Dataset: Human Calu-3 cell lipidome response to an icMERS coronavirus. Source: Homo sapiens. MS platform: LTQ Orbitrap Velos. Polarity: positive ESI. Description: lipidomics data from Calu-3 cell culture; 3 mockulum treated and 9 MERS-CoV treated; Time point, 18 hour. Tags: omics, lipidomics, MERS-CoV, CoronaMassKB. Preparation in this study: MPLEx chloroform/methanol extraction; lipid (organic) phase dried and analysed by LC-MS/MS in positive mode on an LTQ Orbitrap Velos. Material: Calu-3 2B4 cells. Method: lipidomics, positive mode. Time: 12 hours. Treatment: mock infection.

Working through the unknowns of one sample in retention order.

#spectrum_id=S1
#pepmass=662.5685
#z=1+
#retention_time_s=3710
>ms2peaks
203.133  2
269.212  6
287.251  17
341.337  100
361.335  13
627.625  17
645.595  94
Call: Tentative composition C41H76NO5+. A better scan would help confirm this. Some main peaks are unassigned, so the spectrum may be mixed.

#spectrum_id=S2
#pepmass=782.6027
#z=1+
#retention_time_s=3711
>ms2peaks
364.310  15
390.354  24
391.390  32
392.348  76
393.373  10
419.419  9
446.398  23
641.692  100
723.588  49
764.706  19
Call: Tentative composition C45H85NO7P+.

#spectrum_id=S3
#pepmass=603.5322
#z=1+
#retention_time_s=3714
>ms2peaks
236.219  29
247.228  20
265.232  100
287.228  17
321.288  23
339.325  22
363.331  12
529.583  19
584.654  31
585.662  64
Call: Tentative composition C39H71O4+. A better scan would help confirm this. Some main peaks are unassigned, so the spectrum may be mixed.

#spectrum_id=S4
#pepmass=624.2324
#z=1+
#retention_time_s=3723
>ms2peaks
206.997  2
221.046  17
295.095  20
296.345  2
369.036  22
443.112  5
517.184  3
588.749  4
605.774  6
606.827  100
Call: Likely siloxane background ion. A better scan would help confirm this.

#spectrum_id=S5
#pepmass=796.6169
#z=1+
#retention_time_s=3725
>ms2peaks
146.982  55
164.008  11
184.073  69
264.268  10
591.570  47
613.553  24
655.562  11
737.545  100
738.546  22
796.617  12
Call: Tentative composition C44H88NNaO7P+. Class: Glycerophospholipids.
Assigned peaks: 146.982 C2H5NaO4P+; 164.008 C2H8NNaO4P+; 264.268 C18H34N+; 737.545 C41H79NaO7P+ (C3H9N lost); 796.617 C44H88NNaO7P+ (precursor)

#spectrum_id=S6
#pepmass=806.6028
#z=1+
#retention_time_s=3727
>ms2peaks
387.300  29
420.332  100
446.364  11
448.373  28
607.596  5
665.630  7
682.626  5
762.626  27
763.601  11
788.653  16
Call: Tentative composition C47H85NO7P+. A better scan would help confirm this.

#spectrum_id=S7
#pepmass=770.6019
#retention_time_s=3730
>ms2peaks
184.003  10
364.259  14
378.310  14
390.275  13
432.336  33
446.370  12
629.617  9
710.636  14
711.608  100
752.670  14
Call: Tentative composition C44H85NO7P+.

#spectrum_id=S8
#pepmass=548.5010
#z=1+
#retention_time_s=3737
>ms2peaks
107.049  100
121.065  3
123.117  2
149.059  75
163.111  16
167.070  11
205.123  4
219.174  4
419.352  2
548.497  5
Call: Likely Irganox 1076, CCCCCCCCCCCCCCCCCCOC(=O)CCc1cc(C(C)(C)C)c(O)c(C(C)(C)C)c1 or a close isomer (C35H62O3, [M+NH4]+). Class: Fatty Acyls.
Ranked candidates for C35H62O3 [M+NH4]+: 0.82 Irganox 1076, CCCCCCCCCCCCCCCCCCOC(=O)CCc1cc(C(C)(C)C)c(O)c(C(C)(C)C)c1; 0.18 none of these
Assigned peaks: 107.049 C7H7O+; 149.059 C9H9O2+; 163.111 C11H15O+; 167.070 C9H11O3+; 205.123 C13H17O2+; 219.174 C15H23O+; 548.497 C35H66NO3+ (precursor)

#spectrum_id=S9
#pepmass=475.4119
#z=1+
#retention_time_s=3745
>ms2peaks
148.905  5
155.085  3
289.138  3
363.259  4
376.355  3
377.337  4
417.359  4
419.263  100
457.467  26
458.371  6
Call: Tentative composition C31H55O3+. A better scan would help confirm this. Some main peaks are unassigned, so the spectrum may be mixed.

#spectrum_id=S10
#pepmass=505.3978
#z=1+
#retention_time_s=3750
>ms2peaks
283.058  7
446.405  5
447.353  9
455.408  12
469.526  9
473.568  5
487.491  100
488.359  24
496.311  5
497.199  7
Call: Tentative composition C30H53N2O4+. A better scan would help confirm this.

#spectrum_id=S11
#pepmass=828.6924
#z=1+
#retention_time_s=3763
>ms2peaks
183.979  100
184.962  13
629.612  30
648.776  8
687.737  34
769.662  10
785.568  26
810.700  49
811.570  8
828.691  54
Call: Tentative composition C48H94NO9+. A better scan would help confirm this. Some main peaks are unassigned, so the spectrum may be mixed.

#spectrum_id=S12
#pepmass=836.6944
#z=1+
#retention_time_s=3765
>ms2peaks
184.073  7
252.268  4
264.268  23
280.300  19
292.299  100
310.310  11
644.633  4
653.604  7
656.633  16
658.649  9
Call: A weak lead: HexCer 44:3;O2, C50H93NO8, [M+H]+.
Assigned peaks: 252.268 C17H34N+; 264.268 C18H34N+; 280.300 C19H38N+; 292.299 C20H38N+; 310.310 C20H40NO+; 644.633 C43H82NO2+ (C7H12O6 lost); 656.633 C44H82NO2+ (C6H12O6 lost); 658.649 C44H84NO2+ (C6H10O6 lost)

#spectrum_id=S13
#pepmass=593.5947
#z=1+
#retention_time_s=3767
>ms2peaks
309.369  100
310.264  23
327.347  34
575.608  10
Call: Tentative composition C38H77N2O2+. A better scan would help confirm this. Some main peaks are unassigned, so the spectrum may be mixed.

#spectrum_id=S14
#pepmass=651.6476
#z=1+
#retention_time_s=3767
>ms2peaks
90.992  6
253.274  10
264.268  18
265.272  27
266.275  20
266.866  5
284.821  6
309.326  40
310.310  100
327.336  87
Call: Likely inorganic or metal-containing ion. A better scan would help confirm this.

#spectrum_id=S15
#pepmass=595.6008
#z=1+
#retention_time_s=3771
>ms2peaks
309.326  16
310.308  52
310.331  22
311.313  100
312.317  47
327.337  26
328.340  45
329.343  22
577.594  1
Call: Tentative composition C38H77N2O2+. What was isolated is the M+2 isotope of that ion.

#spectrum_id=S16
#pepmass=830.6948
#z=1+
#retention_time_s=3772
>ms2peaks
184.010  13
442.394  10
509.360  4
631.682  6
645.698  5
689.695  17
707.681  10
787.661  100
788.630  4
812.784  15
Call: Ion formula C48H97NO7P+; adduct and structure open. A better scan would help confirm this.

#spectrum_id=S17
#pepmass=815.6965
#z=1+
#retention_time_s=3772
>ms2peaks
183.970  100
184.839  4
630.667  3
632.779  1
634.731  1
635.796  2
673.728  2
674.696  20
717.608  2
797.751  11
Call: Tentative composition C47H96N2O6P+. A better scan would help confirm this. Some main peaks are unassigned, so the spectrum may be mixed.

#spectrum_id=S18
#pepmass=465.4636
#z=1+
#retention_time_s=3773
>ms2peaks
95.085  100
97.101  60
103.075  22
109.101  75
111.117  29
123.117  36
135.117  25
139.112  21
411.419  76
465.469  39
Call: Tentative composition C31H61O2+. This ion alone may not settle the call.
Assigned peaks: 95.085 C7H11+; 97.101 C7H13+; 103.075 C5H11O2+; 109.101 C8H13+; 111.117 C8H15+; 123.117 C9H15+; 135.117 C10H15+; 139.112 C9H15O+; 411.419 C27H55O2+ (C4H6 lost); 465.469 C31H61O2+ (precursor)

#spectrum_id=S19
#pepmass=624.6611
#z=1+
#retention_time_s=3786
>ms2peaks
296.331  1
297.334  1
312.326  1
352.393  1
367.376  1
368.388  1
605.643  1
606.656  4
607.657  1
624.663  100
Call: C41H86NO2+; most likely C41H85NO2 as [M+H]+. No structure assigned.
Assigned peaks: 296.331 C20H42N+; 312.326 C20H42NO+; 352.393 C24H50N+; 368.388 C24H50NO+; 606.656 C41H84NO+ (H2O lost); 624.663 C41H86NO2+ (precursor)

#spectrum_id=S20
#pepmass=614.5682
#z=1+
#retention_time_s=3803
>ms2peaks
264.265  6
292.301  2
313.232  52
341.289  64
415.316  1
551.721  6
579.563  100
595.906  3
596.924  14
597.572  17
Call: Tentative composition C37H76NO5+. A better scan would help confirm this.

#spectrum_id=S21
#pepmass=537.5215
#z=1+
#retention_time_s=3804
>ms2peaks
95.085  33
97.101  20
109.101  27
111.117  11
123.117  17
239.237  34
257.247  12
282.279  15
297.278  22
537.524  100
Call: Tentative composition C35H69O3+. This ion alone may not settle the call.
Assigned peaks: 95.085 C7H11+; 97.101 C7H13+; 109.101 C8H13+; 111.117 C8H15+; 123.117 C9H15+; 239.237 C16H31O+; 257.247 C16H33O2+; 297.278 C19H37O2+; 537.524 C35H69O3+ (precursor)

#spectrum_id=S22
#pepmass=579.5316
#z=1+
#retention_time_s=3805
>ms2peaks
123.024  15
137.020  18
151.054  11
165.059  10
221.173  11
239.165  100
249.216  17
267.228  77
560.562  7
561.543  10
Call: Ion formula C37H71O4+; adduct and structure open. A better scan would help confirm this.

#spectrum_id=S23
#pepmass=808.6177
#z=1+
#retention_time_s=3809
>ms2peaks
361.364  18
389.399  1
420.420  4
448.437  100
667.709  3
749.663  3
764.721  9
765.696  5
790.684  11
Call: Ion formula C47H87NO7P+; adduct and structure open. A better scan would help confirm this.

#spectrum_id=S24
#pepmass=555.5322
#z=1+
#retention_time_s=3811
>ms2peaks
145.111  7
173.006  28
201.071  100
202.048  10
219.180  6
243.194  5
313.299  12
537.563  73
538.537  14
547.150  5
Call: Tentative composition C35H71O4+. A better scan would help confirm this.

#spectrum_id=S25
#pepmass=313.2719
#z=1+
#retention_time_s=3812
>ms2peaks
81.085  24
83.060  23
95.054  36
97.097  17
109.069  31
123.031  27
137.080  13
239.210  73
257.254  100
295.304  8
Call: Tentative composition C19H37O3+. A better scan would help confirm this. Some main peaks are unassigned, so the spectrum may be mixed.

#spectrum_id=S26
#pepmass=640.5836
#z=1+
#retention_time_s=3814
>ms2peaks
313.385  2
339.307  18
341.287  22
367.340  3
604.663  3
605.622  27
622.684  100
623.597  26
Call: Tentative composition C39H78NO5+. A better scan would help confirm this. Some main peaks are unassigned, so the spectrum may be mixed.

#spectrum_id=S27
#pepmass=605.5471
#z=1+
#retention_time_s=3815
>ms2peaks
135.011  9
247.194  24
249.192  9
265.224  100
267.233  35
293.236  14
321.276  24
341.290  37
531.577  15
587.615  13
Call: Ion formula C39H73O4+; adduct and structure open. A better scan would help confirm this.

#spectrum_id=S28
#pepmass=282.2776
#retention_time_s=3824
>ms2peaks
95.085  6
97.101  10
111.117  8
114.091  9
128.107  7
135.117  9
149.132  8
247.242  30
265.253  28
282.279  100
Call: A weak lead: FA 18:1 amide, C18H35NO, [M+H]+.
Assigned peaks: 95.085 C7H11+ (C11H25NO lost); 97.101 C7H13+ (C11H23NO lost); 111.117 C8H15+ (C10H21NO lost); 114.091 C6H12NO+ (C12H24 lost); 128.107 C7H14NO+ (C11H22 lost); 135.117 C10H15+ (C8H21NO lost); 149.132 C11H17+ (C7H19NO lost); 247.242 C18H31+ (H2O + NH3 lost); 265.253 C18H33O+ (NH3 lost); 282.279 C18H36NO+ (precursor)

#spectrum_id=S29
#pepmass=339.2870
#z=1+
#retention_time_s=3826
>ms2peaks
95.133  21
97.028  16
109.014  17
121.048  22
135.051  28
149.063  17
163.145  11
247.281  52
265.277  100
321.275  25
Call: Ion formula C21H39O3+; adduct and structure open. A better scan would help confirm this. Some main peaks are unassigned, so the spectrum may be mixed.

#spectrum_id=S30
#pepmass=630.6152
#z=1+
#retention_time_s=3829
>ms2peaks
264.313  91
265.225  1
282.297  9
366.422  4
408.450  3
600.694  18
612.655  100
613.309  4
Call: Ion formula C42H80NO2+; adduct and structure open. A better scan would help confirm this. Some main peaks are unassigned, so the spectrum may be mixed.

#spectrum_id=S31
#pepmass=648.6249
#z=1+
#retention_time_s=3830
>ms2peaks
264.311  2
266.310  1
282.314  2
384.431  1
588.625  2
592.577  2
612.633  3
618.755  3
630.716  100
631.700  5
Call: Ion formula C42H82NO3+; adduct and structure open. A better scan would help confirm this. Some main peaks are unassigned, so the spectrum may be mixed.

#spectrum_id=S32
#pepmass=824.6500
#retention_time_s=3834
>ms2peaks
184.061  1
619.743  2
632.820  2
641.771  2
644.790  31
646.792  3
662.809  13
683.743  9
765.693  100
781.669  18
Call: Tentative composition C46H92NNaO7P+. A better scan would help confirm this. Some main peaks are unassigned, so the spectrum may be mixed.

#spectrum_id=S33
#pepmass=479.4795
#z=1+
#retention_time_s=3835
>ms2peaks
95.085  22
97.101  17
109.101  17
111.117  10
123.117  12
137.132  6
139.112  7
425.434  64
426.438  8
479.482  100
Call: Tentative composition C32H63O2+.
Assigned peaks: 95.085 C7H11+; 97.101 C7H13+; 109.101 C8H13+; 111.117 C8H15+; 123.117 C9H15+; 137.132 C10H17+; 139.112 C9H15O+; 425.434 C28H57O2+ (C4H6 lost); 479.482 C32H63O2+ (precursor)

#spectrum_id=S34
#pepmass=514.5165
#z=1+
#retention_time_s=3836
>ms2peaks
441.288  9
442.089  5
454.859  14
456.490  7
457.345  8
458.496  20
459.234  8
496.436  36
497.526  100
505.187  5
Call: Tentative composition C32H68NO3+. A better scan would help confirm this. Some main peaks are unassigned, so the spectrum may be mixed.
